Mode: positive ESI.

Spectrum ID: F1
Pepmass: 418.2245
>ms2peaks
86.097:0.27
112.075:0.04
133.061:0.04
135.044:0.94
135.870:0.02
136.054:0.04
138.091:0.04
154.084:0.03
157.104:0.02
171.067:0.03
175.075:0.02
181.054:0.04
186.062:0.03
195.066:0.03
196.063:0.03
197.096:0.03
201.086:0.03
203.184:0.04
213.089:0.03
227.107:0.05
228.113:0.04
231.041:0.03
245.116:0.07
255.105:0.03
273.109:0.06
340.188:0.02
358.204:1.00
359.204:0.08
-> Ion formula probably C23H32NO6+. It comes off at 3.2 min.

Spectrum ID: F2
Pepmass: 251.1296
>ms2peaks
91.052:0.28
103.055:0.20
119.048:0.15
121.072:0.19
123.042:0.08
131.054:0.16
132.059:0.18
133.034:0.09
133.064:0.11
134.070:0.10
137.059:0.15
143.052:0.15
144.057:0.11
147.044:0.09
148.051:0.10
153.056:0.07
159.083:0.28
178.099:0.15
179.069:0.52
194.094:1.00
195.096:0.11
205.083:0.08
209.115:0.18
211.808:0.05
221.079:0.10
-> Ion formula probably C14H19O4+. It comes off at 3.4 min.

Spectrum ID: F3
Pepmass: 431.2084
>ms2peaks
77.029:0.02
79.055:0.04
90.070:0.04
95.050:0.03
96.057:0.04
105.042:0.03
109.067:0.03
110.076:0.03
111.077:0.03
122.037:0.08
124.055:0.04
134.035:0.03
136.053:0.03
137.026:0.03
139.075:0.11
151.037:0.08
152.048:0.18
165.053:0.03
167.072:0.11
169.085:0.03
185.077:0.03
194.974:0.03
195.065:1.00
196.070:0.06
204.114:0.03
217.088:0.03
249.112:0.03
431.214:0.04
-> Ion formula probably C24H31O7+. It comes off at 4.0 min.

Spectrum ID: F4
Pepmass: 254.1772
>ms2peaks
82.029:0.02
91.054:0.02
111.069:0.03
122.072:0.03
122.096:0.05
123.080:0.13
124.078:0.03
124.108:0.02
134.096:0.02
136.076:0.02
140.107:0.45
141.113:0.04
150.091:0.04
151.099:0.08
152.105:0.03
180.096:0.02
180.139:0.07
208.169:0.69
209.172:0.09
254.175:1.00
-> Ion formula probably C14H24NO3+. It comes off at 2.5 min.

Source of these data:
Instrument: Maxis II HD Bruker q-TOF
Study design: A spectral library of natural product standards from the NIH NGC collection, analysed by untargeted LC-MS/MS in positive ionization mode. Each run is a pooled well of pure compounds from a 96-well plate, so there are no experimental groups to compare.
Preparation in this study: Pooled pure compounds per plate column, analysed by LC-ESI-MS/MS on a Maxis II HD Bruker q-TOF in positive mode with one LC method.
Sample: run type: standard
Data set: NIH NGC Natural Products 2406 Standards analyzed by untargeted LC-MS/MS in positive ionization mode - part 1
Keywords: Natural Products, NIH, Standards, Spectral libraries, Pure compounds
